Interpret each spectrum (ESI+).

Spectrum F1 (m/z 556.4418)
> 85.101|89 = C6H13+
> 89.059|312 = C4H9O2+
> 113.135|32
> 133.085|284
> 177.111|155
> 221.137|44
> 257.246|73 = C16H33O2+
> 301.272|75 = C18H37O3+
> 371.225|60 = C16H35O9+ loss of C12H27N
> 495.389|35 = C26H55O8+ loss of C2H7NO
> 539.416|596 = C28H59O9+ loss of NH3
> 540.421|209
> 553.300|53
> 556.440|999 = C28H62NO9+ precursor
-> [M+NH4]+ of C28H58O9; a weak lead is Octaethylene glycol monododecyl ether, CCCCCCCCCCCCOCCOCCOCCOCCOCCOCCOCCOCCO or something close to it. Confidence 0.62. Eluted at 401 s.
Ranked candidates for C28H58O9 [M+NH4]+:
Octaethylene glycol monododecyl ether, CCCCCCCCCCCCOCCOCCOCCOCCOCCOCCOCCOCCO 0.62
other 0.38

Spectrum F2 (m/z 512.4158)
> 85.100|38
> 89.059|299 = C4H9O2+
> 133.085|326
> 169.196|69
> 177.111|183
> 195.125|30
> 213.110|36
> 257.249|55
> 327.200|89 = C14H31O8+ loss of C12H27N
> 495.390|999 = C26H55O8+ loss of NH3
> 496.392|273
> 497.397|41
> 509.310|37
> 512.415|606 = C26H58NO8+ precursor
-> [M+NH4]+ of C26H54O8; a weak lead is Dodecylheptaglycol, CCCCCCCCCCCCOCCOCCOCCOCCOCCOCCOCCO or something close to it. Likely class: Organooxygen compounds. Confidence 0.67. Eluted at 402 s.
Ranked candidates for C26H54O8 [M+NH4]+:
Dodecylheptaglycol, CCCCCCCCCCCCOCCOCCOCCOCCOCCOCCOCCO 0.67
other 0.33

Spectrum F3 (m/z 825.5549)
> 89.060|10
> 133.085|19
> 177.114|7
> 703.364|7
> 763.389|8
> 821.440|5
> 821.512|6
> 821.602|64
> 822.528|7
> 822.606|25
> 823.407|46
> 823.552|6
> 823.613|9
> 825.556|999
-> Tentative composition C40H82NaO15+. Another ion of the same compound would help confirm this. Eluted at 395 s.

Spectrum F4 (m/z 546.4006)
> 85.103|114
> 89.059|230
> 121.064|83 = C8H9O+
> 133.085|375
> 165.091|82 = C10H13O2+
> 177.112|238
> 188.106|110 = C12H14NO+
> 247.204|123 = C17H27O+
> 291.233|244
> 403.236|95
> 529.372|711 = C29H53O8+ loss of NH3
> 530.370|160 = C28H52NO8+ loss of CH4
> 543.393|131
> 546.399|999 = C29H56NO8+ precursor
-> Tentative composition C29H56NO8+. Likely class: Phenol ethers. Confidence 0.83. Eluted at 390 s.

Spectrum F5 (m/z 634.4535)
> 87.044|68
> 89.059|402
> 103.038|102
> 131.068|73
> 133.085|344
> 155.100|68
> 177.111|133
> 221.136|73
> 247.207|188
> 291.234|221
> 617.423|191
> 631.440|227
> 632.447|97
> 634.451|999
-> Composition C33H64NO10+; not identified further. A better scan would help confirm this. Eluted at 389 s.

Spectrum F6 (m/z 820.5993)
> 89.059|175 = C4H9O2+
> 97.103|31
> 117.092|84
> 133.086|150
> 134.092|28
> 169.195|50 = C12H25+
> 177.112|114
> 276.164|27
> 519.312|26
> 703.350|28
> 759.551|28
> 803.572|92 = C40H83O15+ loss of NH3
> 818.574|31
> 820.602|999 = C40H86NO15+ precursor
-> [M+NH4]+ of C40H82O15; a weak lead is CCCCCCCCCCCCOCCOCCOCCOCCOCCOCCOCCOCCOCCOCCOCCOCCOCCOCCO or something close to it. Likely class: Organooxygen compounds. A better scan would help confirm this. Confidence 0.51. Eluted at 396 s.
Ranked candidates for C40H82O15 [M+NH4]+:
CCCCCCCCCCCCOCCOCCOCCOCCOCCOCCOCCOCCOCCOCCOCCOCCOCCOCCO 0.51
other 0.49

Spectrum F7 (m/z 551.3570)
> 89.060|13
> 133.086|31
> 144.078|16
> 177.111|17
> 231.210|15 = C17H27+
> 291.232|23 = C19H31O2+
> 373.233|18 = C21H34NaO4+ loss of C8H18O4
> 433.254|35 = C23H38NaO6+ loss of C6H14O2
> 434.246|10
> 465.245|16 = C23H38NaO8+ loss of C6H14
> 491.295|11 = C26H44NaO7+ loss of C3H8O
> 493.274|44 = C25H42NaO8+ loss of C4H10
> 545.863|13
> 551.355|999 = C29H52NaO8+ precursor
-> Tentative composition C29H52NaO8+. Another ion of the same compound would help confirm this. Confidence 0.53. Eluted at 390 s.

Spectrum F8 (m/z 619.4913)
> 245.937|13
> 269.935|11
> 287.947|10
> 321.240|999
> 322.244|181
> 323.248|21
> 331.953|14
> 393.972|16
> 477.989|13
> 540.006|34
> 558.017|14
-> Tentative composition C36H68NaO6+. Confidence 0.82. Eluted at 403 s.

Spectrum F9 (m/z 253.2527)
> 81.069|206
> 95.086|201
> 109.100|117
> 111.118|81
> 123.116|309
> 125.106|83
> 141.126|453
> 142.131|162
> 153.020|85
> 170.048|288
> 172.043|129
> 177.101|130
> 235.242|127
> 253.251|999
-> Composition C17H33O+; not identified further. Eluted at 404 s.

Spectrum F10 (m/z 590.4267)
> 85.101|73 = C6H13+
> 87.042|74
> 89.059|170
> 121.065|85 = C8H9O+
> 133.086|369
> 147.078|94
> 165.091|83 = C10H13O2+
> 177.113|161
> 247.206|80 = C17H27O+
> 248.210|76
> 291.236|251
> 573.398|530 = C31H57O9+ loss of NH3
> 588.397|76
> 590.425|999 = C31H60NO9+ precursor
-> Likely formula C31H56O9 ([M+NH4]+, ion C31H60NO9+). Confidence 0.75. Eluted at 389 s.
Ranked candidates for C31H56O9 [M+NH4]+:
CCCCCCC(C)(C)c1ccc(OCCOCCOCCOCCOCCOCCOCCOCCO)cc1 0.19
CCCCCCCCCc1ccc(OCCOCCOCCOCCOCCOCCOCCOCCO)cc1 0.18
other 0.63

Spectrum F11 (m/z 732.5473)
> 85.098|46
> 87.044|17 = C4H7O2+
> 89.060|182 = C4H9O2+
> 117.088|34
> 133.085|180
> 134.088|25
> 169.199|31
> 177.113|80
> 213.220|20 = C14H29O+
> 257.251|29
> 265.166|18
> 715.517|111 = C36H75O13+ loss of NH3
> 716.526|50
> 732.549|999 = C36H78NO13+ precursor
-> [M+NH4]+ of C36H74O13; a weak lead is CCCCCCCCCCCCOCCOCCOCCOCCOCCOCCOCCOCCOCCOCCOCCOCCO or something close to it. Likely class: Organooxygen compounds. Confidence 0.52. Eluted at 396 s.
Ranked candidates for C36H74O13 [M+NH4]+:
CCCCCCCCCCCCOCCOCCOCCOCCOCCOCCOCCOCCOCCOCCOCCOCCO 0.42
other 0.58

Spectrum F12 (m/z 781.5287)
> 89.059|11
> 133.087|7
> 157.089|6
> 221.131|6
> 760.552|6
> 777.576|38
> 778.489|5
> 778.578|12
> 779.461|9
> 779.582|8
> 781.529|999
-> Tentative composition C38H78NaO14+. Another ion of the same compound would help confirm this. Eluted at 396 s.

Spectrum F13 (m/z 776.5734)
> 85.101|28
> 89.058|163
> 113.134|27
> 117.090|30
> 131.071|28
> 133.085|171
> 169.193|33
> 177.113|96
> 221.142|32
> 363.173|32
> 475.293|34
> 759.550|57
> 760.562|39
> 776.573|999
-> Tentative composition C38H82NO14+. A better scan would help confirm this. Eluted at 395 s.

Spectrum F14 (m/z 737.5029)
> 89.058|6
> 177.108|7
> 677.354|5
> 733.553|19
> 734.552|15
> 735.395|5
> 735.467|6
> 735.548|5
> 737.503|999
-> Tentative composition C36H74NaO13+. Another ion of the same compound would help confirm this. Eluted at 395 s.

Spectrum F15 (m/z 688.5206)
> 85.101|21 = C6H13+
> 87.044|17 = C4H7O2+
> 89.059|235 = C4H9O2+
> 99.115|22
> 113.132|28 = C8H17+
> 131.071|18 = C6H11O3+
> 133.086|200
> 134.087|22
> 169.195|28 = C12H25+
> 177.113|80
> 265.157|25 = C19H21O+
> 671.492|151 = C34H71O12+ loss of NH3
> 672.501|47
> 688.521|999 = C34H74NO12+ precursor
-> Likely formula C34H70O12 ([M+NH4]+, ion C34H74NO12+). Likely class: Organooxygen compounds. Confidence 0.85. Eluted at 397 s.
Ranked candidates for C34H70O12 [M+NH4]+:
CCCCCCCCCCCCOCCOCCOCCOCCOCCOCCOCCOCCOCCOCCOCCO 0.48
other 0.52

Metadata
Sample origin: Homo sapiens
MS platform: maXis
Study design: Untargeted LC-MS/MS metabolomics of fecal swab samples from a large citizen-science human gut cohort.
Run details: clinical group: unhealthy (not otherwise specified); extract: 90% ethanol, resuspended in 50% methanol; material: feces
Title: AmericanGut3K dataset
Tags: Fecal
